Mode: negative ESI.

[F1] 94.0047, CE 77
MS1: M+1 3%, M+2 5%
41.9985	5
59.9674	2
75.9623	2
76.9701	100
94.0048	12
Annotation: Likely inorganic or metal-containing ion. Observed at 12.0 min.

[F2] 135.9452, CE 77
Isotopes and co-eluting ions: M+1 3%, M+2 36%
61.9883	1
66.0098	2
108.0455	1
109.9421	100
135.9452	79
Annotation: Likely inorganic or metal-containing ion. Observed at 12.0 min.

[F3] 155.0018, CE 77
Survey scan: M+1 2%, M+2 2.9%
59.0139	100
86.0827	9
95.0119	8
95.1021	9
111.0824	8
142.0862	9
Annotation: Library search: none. Formula candidates: C3H7O5S- (score 0.51, explains 41%). If right, neutral C3H8O5S, [M-H]-. By mass alone: 59.0139 C2H3O2-. Observed at 12.0 min.

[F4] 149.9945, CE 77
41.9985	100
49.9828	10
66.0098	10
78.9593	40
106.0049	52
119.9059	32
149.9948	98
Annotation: Likely formula C5HN3O3 ([M-H]-, ion C5N3O3-). Observed at 12.0 min.

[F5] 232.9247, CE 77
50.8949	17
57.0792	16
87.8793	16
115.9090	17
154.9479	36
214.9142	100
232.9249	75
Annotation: Likely inorganic or metal-containing ion. Observed at 12.0 min.

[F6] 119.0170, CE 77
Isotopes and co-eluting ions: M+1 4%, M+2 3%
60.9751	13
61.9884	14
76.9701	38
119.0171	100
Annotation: Likely inorganic or metal-containing ion. Observed at 12.0 min.

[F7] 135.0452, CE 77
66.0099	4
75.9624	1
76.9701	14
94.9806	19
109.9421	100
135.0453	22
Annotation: Ion formula probably C8H7O2-. Much of the strong signal is not assigned to this ion. The spectrum may be mixed. Observed at 12.0 min.

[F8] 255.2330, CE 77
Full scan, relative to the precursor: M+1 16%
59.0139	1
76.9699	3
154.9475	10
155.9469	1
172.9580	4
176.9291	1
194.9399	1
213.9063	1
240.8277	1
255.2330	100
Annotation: The ion is C16H31O2-. Observed at 12.0 min.

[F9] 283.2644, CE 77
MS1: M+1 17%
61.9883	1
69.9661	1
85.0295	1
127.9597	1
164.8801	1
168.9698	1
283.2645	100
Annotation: Ion formula probably C18H35O2-. Observed at 12.0 min.

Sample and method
Species: Mus musculus
Mass spectrometer: Thermo orbitrap exploris 240
Sample metadata: time: 2 h; genotype: control (empty vector); treatment: 13C-labelled BCAA (Leu, Ile, Val) tracer; material: differentiated brown adipocytes; Cell; chromatography: HILIC; ACQUITY UPLC BEH Amide (100 × 2.1mm, 1.7um)
Project: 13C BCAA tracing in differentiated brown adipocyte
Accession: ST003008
